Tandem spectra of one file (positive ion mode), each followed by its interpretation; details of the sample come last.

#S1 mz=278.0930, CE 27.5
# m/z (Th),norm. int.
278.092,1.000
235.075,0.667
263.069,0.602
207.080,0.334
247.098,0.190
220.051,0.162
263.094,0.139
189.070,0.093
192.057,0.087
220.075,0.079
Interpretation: Tentative formulas, best first: C16H12N3O2+, score 0.53. If right, neutral C16H11N3O2, [M+H]+. Assuming C16H12N3O2+: main product ions: 220.075 C15H10NO+, 207.080 C15H11O+, 189.070 C15H9+.

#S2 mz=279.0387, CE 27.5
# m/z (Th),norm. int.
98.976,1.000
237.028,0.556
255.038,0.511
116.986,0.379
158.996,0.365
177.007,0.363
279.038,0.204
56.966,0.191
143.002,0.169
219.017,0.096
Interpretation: Probably not a sample metabolite as such: calcium adduct ion, CaC8H15O8+.

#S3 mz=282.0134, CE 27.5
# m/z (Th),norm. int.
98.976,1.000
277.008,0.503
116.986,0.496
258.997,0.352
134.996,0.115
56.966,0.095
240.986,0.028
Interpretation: Probably not a sample metabolite as such: calcium adduct ion, CaC6H12NO9+.

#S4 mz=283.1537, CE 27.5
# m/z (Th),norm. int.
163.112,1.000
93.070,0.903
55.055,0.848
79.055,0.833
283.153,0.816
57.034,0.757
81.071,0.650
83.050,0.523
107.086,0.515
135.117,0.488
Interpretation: Ion C15H23O5+, likely [M+H]+ of C15H22O5; structure open.
Peak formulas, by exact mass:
55.055 C4H7+
57.034 C3H5O+
79.055 C6H7+
81.071 C6H9+
83.050 C5H7O+
93.070 C7H9+
107.086 C8H11+
135.117 C10H15+
163.112 C11H15O+
283.153 precursor

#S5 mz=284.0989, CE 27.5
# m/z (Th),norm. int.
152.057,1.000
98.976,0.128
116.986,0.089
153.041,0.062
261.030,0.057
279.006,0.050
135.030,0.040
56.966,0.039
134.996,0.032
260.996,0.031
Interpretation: Losses from the precursor: C5H8O4 to 152.057. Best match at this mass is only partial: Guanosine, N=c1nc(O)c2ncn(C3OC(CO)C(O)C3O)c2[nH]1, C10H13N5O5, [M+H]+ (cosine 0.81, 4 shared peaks).

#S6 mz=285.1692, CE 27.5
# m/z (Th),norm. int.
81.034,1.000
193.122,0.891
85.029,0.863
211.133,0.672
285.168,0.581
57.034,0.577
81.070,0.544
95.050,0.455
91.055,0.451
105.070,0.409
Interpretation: Ion C15H25O5+, likely [M+H]+ of C15H24O5; structure open.
Peak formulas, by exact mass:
57.034 C3H5O+
81.034 C5H5O+
81.070 C6H9+
85.029 C4H5O2+
91.055 C7H7+
95.050 C6H7O+
105.070 C8H9+
193.122 C12H17O2+ loss of C3H8O3
211.133 C12H19O3+ loss of C3H6O2
285.168 precursor
Chance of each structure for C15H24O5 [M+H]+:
0.11 O=C(CCCCCCCc1ccco1)OCC(O)CO (in silico)
0.10 CCC=CCC1C(=O)CCC1CC(=O)OCC(O)CO
0.79 other

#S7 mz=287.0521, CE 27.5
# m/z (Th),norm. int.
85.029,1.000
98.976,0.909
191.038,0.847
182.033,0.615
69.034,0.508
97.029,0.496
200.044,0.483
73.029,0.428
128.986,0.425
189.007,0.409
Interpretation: Fragments with one fitting formula: 97.029 C5H5O2+, 85.029 C4H5O2+, 73.029 C3H5O2+, 69.034 C4H5O+.

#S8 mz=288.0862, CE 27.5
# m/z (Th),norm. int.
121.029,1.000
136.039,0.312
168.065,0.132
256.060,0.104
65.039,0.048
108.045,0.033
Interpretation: Tentatively COC(=O)c1ccc(O)cc1NC(=O)c1ccccc1O (C15H13NO5, [M+H]+). Class: Benzene and substituted derivatives.
Peak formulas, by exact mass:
65.039 C5H5+
121.029 C7H5O2+
136.039 C7H6NO2+
168.065 C8H10NO3+
256.060 C14H10NO4+ loss of CH4O
Chance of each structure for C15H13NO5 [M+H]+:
0.52 COC(=O)c1ccc(O)cc1NC(=O)c1ccccc1O
0.03 COC(=O)c1cc(O)ccc1NC(=O)c1ccccc1O (in silico)
0.45 other

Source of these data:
Study organism: Aconitum carmichaelii
MS platform: Q Exactive
Study: Reference metabolome of Aconitum carmichaelii, several tissues, redundant spectra removed
